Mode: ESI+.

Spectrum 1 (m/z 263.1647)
{"peaks": [[245.0656, 6], [239.1674, 7], [237.0647, 8], [227.1933, 7], [209.9110, 6], [205.0057, 9], [204.0367, 7], [195.0634, 6], [189.0777, 8], [187.0503, 8], [180.0716, 7], [167.1122, 7], [157.0569, 7], [148.9569, 7], [142.9854, 6], [140.0406, 18], [139.0402, 100, "C7H7O3+"], [131.1199, 6], [125.1339, 39, "C9H17+"], [125.0006, 7], [121.0291, 36, "C7H5O2+"], [99.9618, 9]]}
Annotation?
Ion C16H23O3+, likely [M+H]+ of C16H22O3; structure open. tR 50 s.
Chance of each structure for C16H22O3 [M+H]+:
- [(E)-non-5-enyl] 4-hydroxybenzoate, CCCC=CCCCCOC(=O)c1ccc(O)cc1 0.14
- non-8-enyl 4-hydroxybenzoate, C=CCCCCCCCOC(=O)c1ccc(O)cc1 0.10
- [(E)-non-7-enyl] 4-hydroxybenzoate, CC=CCCCCCCOC(=O)c1ccc(O)cc1 0.07
- something else 0.69

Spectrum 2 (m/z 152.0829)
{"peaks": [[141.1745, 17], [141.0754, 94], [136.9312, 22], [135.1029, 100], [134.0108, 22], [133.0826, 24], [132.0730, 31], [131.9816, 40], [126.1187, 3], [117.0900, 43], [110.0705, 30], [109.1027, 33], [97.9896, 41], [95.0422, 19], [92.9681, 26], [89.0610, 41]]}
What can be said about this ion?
By mass alone: 89.0610 C4H9O2+. No confident formula. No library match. tR 54 s.

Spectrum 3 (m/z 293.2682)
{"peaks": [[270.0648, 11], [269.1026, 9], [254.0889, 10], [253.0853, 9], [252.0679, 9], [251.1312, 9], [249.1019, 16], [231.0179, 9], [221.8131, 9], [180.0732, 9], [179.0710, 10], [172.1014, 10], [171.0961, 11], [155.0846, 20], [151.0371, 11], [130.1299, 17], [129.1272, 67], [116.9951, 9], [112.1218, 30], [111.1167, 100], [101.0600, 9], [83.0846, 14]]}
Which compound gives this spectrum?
By mass alone: 83.0846 C6H11+. No confident formula. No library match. tR 55 s.

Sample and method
Instrument: maXis
Sample metadata: method: C18 reversed-phase, positive mode, maXis; run type: blank
Dataset: Skin of the Hadza - C18-LC-MS/MS Positive Polarity
Accession: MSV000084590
